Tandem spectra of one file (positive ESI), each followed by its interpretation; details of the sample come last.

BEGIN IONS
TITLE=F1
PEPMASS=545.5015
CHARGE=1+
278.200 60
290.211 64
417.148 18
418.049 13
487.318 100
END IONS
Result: Tentative composition C33H66N2NaO2+. Another ion of the same compound would help confirm this. Retention time: 23.9 min.

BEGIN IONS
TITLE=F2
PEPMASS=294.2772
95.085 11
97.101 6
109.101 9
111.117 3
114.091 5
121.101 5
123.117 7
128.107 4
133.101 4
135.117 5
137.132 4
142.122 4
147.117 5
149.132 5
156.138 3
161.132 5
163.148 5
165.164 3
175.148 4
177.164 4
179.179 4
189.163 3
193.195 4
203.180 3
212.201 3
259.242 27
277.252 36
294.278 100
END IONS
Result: Probably FA 19:2 amide, C19H35NO, as [M+H]+. Estimated probability 0.76. Retention time: 23.9 min.
Fragment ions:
- 294.278: C19H36NO+ (precursor)
- 277.252: C19H33O+ loss of NH3
- 259.242: C19H31+ loss of H2O + NH3
- 212.201: C13H26NO+ loss of C6H10
- 193.195: C14H25+ loss of C5H11NO
- 179.179: C13H23+ loss of C6H13NO
- 177.164: C13H21+ loss of C6H15NO
- 165.164: C12H21+ loss of C7H15NO
- 163.148: C12H19+ loss of C7H17NO
- 161.132: C12H17+ loss of C7H19NO
- 156.138: C9H18NO+ loss of C10H18
- 149.132: C11H17+ loss of C8H19NO
- 147.117: C11H15+ loss of C8H21NO
- 142.122: C8H16NO+ loss of C11H20
- 137.132: C10H17+ loss of C9H19NO
- 135.117: C10H15+ loss of C9H21NO
- 133.101: C10H13+ loss of C9H23NO
- 128.107: C7H14NO+ loss of C12H22
- 123.117: C9H15+ loss of C10H21NO
- 121.101: C9H13+ loss of C10H23NO
- 114.091: C6H12NO+ loss of C13H24
- 111.117: C8H15+ loss of C11H21NO
- 109.101: C8H13+ loss of C11H23NO
- 97.101: C7H13+ loss of C12H23NO
- 95.085: C7H11+ loss of C12H25NO

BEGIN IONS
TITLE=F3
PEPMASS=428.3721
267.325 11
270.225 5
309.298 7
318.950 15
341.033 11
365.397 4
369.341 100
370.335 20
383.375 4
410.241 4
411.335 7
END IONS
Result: Tentative composition C25H50NO4+. Retention time: 24.0 min.

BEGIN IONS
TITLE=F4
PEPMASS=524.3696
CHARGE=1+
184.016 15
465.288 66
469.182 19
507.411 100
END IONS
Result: Tentative composition C26H55NO7P+. Much of the strong signal is not assigned to this ion. Retention time: 24.3 min.

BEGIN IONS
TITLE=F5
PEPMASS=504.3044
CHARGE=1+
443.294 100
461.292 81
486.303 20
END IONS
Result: Tentative composition C23H48NNaO7P+. This scan alone may not settle the call. Retention time: 24.3 min.

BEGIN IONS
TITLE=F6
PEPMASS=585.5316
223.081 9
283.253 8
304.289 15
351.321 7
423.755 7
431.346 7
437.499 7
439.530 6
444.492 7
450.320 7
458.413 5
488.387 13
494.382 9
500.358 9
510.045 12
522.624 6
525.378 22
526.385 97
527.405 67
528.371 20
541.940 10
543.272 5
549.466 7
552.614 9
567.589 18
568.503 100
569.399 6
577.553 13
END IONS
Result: Tentative composition C36H70N2NaO2+. Another ion of the same compound would help confirm this. Retention time: 24.4 min.

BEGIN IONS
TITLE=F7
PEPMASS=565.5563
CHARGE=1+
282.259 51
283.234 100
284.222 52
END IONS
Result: Tentative composition C36H71N2O2+. What was isolated is the M+2 isotope of that ion. Retention time: 24.4 min.

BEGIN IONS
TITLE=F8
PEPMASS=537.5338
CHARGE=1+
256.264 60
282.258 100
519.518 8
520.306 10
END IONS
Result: Tentative composition C34H69N2O2+. This scan alone may not settle the call. Much of the strong signal is not assigned to this ion. Retention time: 24.6 min.

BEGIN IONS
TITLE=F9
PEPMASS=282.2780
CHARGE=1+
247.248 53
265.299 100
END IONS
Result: Composition C18H36NO+; not identified further. This scan alone may not settle the call. Much of the strong signal is not assigned to this ion. Retention time: 24.6 min.

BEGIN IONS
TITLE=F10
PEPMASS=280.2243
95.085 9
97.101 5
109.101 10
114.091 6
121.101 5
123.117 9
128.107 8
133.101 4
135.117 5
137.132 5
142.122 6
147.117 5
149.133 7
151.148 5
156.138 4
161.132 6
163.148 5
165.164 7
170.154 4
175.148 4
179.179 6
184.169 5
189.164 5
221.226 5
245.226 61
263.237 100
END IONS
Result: Fragments with one fitting formula: 142.122 C8H16NO+, 128.107 C7H14NO+, 114.091 C6H12NO+. Retention time: 24.7 min.

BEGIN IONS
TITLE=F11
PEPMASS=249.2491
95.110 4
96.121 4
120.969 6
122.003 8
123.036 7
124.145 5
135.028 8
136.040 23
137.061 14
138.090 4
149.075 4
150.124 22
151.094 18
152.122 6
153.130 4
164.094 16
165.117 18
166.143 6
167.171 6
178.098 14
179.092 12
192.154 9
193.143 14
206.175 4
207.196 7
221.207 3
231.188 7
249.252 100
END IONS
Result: Unknown. Retention time: 25.0 min.

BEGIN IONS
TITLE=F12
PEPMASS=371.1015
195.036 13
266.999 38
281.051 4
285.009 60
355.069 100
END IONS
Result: Reads as siloxane background ion. Estimated probability 0.95. Retention time: 25.1 min.

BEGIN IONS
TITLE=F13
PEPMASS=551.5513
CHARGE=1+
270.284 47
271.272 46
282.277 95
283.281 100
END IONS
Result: Tentative composition C35H71N2O2+. This scan alone may not settle the call. Much of the strong signal is not assigned to this ion. Retention time: 25.1 min.

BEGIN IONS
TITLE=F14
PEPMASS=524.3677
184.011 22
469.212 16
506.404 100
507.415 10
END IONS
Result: Composition C26H55NO7P+; not identified further. This scan alone may not settle the call. Much of the strong signal is not assigned to this ion. Retention time: 25.2 min.

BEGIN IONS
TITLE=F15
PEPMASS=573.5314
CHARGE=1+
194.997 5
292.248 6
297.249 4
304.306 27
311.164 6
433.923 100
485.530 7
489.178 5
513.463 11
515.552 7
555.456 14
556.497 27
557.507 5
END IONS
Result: Tentative composition C35H70N2NaO2+. Another ion of the same compound would help confirm this. Retention time: 25.3 min.

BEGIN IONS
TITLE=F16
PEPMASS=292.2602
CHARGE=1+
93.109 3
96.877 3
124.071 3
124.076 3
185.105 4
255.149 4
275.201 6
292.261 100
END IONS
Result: Tentative composition C17H35NNaO+. Another ion of the same compound would help confirm this. Retention time: 25.3 min.

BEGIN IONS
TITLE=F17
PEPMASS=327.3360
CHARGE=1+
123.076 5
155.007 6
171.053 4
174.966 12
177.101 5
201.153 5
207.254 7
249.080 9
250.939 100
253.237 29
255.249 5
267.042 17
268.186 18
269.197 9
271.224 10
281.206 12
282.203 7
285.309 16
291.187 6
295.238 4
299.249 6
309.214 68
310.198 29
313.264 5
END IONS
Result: Tentative composition C20H43N2O+. This scan alone may not settle the call. Much of the strong signal is not assigned to this ion. Retention time: 25.3 min.

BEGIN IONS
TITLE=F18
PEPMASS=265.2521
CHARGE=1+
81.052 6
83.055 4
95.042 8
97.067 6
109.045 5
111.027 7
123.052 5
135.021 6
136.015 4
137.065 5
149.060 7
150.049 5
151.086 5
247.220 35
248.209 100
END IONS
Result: Tentative composition C18H33O+. This scan alone may not settle the call. Retention time: 25.3 min.

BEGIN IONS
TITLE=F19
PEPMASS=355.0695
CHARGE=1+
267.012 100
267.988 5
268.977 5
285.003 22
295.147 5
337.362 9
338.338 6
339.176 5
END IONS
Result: Reads as siloxane background ion. This scan alone may not settle the call. Estimated probability 0.93. Retention time: 25.4 min.

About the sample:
Organism: Homo sapiens
Acquired on: LTQ Orbitrap Velos
Preparation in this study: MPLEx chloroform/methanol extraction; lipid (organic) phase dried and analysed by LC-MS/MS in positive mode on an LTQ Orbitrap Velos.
Time: 3 hours
Treatment: MERS-CoV expressing RFP infection
Method: lipidomics, positive mode
Material: Calu-3 2B4 cells
Study: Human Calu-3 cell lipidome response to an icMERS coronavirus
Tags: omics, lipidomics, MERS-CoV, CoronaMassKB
